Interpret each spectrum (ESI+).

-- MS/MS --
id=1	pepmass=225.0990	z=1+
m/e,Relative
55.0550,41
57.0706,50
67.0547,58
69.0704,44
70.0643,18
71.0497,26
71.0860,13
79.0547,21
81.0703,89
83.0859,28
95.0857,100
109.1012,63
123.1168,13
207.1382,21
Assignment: Reads as inorganic or metal-containing ion. This scan alone may not settle the call. (p = 0.78). It comes off at 1 s.

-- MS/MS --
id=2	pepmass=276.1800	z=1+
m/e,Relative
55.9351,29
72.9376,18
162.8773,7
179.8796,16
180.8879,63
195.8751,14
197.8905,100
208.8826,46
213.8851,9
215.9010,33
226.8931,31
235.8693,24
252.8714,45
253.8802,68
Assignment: Reads as inorganic or metal-containing ion. (p = 0.80). It comes off at 2 s.

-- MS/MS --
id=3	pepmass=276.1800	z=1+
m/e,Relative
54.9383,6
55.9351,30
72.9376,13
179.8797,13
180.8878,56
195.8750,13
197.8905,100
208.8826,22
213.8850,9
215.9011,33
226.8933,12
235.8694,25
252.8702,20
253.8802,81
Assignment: Reads as inorganic or metal-containing ion. (p = 0.80). It comes off at 3 s.

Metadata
Organism: Papio
Instrument: Q Exactive
Preparation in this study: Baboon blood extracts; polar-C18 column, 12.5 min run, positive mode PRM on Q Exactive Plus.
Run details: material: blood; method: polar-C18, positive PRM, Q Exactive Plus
Dataset: Massive UTEP BB Pos PRM 04192019
